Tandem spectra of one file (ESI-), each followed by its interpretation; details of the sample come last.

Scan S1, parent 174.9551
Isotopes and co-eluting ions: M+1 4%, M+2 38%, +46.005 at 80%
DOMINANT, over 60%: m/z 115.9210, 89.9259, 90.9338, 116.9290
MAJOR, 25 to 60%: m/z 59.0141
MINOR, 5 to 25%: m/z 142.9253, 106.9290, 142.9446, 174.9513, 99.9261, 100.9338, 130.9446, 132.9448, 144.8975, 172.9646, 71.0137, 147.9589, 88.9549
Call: Reads as inorganic or metal-containing ion. tR 333 s. Energy setting: 40.

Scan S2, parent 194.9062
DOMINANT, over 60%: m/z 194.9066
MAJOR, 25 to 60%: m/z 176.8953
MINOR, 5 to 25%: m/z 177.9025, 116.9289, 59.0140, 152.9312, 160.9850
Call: Reads as inorganic or metal-containing ion. tR 332 s. Energy setting: 40.

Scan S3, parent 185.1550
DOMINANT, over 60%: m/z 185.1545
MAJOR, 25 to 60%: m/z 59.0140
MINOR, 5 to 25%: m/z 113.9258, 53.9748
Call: Likely formula C11H22O2 ([M-H]-, ion C11H21O2-). The spectrum may be mixed. tR 326 s. Energy setting: 40.

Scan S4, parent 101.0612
DOMINANT, over 60%: m/z 101.0610 [C5H9O2- (precursor)]
MINOR, 5 to 25%: m/z 57.0346 [C3H5O- (loss of C2H4O)]
TRACE, up to 5%: m/z 98.0065
Call: Likely formula C5H10O2 ([M-H]-, ion C5H9O2-). A better scan would help confirm this. The spectrum may be mixed. tR 330 s. Energy setting: 40.
Chance of each structure for C5H10O2 [M-H]-: isovalerate, CC(C)CC(=O)O 0.29; 2-methylbutanoate, CCC(C)C(=O)O 0.09; something else 0.62

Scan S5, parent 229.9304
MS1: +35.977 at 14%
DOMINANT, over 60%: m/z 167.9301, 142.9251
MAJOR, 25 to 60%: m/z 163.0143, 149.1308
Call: Reads as inorganic or metal-containing ion. A better scan would help confirm this. tR 330 s. Energy setting: 40.

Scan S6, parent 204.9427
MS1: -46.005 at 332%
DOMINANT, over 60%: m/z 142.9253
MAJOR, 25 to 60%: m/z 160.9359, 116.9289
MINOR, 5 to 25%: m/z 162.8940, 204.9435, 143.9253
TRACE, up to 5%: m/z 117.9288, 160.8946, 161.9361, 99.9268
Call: Reads as inorganic or metal-containing ion. tR 335 s. Energy setting: 40.

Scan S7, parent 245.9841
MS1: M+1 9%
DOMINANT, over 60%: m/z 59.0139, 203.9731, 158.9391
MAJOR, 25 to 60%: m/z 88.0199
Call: Reads as inorganic or metal-containing ion. A better scan would help confirm this. tR 330 s. Energy setting: 40.

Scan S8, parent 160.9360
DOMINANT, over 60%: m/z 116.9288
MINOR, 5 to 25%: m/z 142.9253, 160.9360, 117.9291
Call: Reads as inorganic or metal-containing ion. tR 335 s. Energy setting: 40.

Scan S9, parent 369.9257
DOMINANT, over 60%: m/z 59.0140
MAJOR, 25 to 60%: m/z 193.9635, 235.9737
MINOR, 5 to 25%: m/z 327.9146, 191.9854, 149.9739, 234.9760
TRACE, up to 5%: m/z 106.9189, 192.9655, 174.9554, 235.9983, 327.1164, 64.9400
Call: Reads as inorganic or metal-containing ion. tR 326 s. Energy setting: 40.

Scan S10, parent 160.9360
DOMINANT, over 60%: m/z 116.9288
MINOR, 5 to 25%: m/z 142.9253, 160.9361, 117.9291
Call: Reads as inorganic or metal-containing ion. tR 325 s. Energy setting: 40.

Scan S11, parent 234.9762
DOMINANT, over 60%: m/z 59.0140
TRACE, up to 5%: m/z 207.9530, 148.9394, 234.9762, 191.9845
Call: Formula candidates: C6H4ClN2O6- (score 0.11, explains 75%). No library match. tR 325 s. Energy setting: 40.

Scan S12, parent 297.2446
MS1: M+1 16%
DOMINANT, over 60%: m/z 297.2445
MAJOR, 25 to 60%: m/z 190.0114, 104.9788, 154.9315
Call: Ion formula probably C18H33O3-. tR 327 s. Energy setting: 40.

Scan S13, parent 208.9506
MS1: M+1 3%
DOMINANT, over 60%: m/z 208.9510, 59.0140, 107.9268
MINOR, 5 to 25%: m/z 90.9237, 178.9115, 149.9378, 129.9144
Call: Reads as inorganic or metal-containing ion. tR 328 s. Energy setting: 40.

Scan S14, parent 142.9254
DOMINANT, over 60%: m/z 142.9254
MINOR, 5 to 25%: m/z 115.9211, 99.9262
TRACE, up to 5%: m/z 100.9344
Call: Ion formula probably C3BrN2-. A better scan would help confirm this. tR 329 s. Energy setting: 40.

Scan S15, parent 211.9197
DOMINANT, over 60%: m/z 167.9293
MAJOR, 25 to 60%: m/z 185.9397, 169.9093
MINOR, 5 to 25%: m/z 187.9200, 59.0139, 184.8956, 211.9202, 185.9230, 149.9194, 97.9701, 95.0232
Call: Reads as inorganic or metal-containing ion. tR 332 s. Energy setting: 40.

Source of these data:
Source: Mus musculus
Acquired on: Thermo Q Exactive HF hybrid Orbitrap
Run details: strain: FVB129 (wild-type control for FMR1); material: anterior cingulate cortex; genotype: wild type; chromatography: Reversed phase; Thermo Hypersil GOLD aQ (100 x 2.1mm,1.9um); treatment: WT; sample source: Anterior Cingulate Cortex
Study: Metabolic analysis of Anterior Cingulate Cortex in two Autism Spectrum Disorder mouse models
